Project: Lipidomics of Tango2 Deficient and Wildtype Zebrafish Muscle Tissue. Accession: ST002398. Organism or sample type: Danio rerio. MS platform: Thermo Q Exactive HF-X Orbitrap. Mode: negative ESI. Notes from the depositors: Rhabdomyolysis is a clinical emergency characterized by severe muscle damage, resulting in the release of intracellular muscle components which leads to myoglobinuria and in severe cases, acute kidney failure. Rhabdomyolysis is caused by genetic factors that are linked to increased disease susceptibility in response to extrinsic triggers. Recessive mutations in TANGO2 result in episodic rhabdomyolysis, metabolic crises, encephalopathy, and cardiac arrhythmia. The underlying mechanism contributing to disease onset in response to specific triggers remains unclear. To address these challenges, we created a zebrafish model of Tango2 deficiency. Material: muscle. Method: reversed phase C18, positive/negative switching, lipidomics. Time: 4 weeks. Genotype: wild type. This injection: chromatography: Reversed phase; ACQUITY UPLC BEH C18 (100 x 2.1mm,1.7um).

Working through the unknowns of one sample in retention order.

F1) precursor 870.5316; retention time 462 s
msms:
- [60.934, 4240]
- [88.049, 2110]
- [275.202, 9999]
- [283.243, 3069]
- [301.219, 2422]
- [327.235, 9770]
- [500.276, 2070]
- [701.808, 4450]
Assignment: Probably PC 40:10, C48H76NO8P, as [M+HCOO]-.
Annotated peaks: 275.202 C18H27O2- | 283.243 C21H31- | 301.219 C20H29O2- | 327.235 C22H31O2-

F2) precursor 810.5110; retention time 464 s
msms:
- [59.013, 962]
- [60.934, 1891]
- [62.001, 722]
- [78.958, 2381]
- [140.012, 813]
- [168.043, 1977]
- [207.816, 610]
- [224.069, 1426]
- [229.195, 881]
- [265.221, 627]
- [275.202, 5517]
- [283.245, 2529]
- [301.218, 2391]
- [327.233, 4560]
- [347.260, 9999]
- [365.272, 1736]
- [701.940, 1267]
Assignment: Ion formula probably C47H73NO8P-. This ion alone may not settle the call.
Annotated peaks: 140.012 C2H7NO4P- | 168.043 C4H11NO4P- | 224.069 C11H12O5-• | 275.202 C18H27O2- | 283.245 C21H31- | 301.218 C20H29O2- | 347.260 C22H35O3- | 365.272 C22H37O4-

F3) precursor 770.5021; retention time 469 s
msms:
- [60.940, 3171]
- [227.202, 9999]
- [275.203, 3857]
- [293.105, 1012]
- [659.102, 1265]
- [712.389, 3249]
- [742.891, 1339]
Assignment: Ion formula probably C41H73NO10P-. This scan alone may not settle the call.

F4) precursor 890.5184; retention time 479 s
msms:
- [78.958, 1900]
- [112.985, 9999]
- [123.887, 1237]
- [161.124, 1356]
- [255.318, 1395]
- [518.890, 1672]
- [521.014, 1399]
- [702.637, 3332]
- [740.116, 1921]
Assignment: Ion formula probably C48H77NO12P-. This scan alone may not settle the call. Some main peaks are unassigned, so the spectrum may be mixed.

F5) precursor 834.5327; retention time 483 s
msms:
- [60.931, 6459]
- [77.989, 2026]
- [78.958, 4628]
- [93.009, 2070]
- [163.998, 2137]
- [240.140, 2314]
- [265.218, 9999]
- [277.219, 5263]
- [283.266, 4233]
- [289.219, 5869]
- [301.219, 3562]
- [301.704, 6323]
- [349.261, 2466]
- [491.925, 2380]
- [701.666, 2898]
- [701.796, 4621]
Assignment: Ion formula probably C46H77NO10P-.
Annotated peaks: 240.140 C16H18NO- | 265.218 C17H29O2- | 277.219 C18H29O2- | 283.266 C18H35O2- | 289.219 C19H29O2- | 301.219 C20H29O2- | 349.261 C18H37O6-

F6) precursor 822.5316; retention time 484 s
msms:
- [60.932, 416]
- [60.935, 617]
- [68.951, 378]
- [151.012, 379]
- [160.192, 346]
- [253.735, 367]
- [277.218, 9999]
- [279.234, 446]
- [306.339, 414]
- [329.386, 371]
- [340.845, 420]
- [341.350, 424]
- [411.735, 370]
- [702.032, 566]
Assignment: Probably PC 36:6, C44H76NO8P, as [M+HCOO]-. This scan alone may not settle the call.
Annotated peaks: 277.218 C18H29O2- | 279.234 C18H31O2-

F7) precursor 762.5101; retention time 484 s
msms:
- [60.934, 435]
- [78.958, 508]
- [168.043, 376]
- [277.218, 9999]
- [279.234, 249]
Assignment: C43H73NO8P-; most likely C43H74NO8P as [M-H]-. No structure assigned.
Annotated peaks: 277.218 C18H29O2-
Chance of each structure for C43H74NO8P [M-H]-: CCC=CCC=CCC=CCCCCCCCC(=O)OCC(COP(=O)(O)OCCN(C)C)OC(=O)CCCCC=CCC=CCC=CCCCCC, p=0.11 | not listed, p=0.89

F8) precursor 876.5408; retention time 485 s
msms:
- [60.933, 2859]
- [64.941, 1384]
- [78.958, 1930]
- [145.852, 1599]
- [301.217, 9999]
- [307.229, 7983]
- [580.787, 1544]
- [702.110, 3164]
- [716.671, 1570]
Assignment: C48H79NO11P-; most likely C48H80NO11P as [M-H]-. No structure assigned.
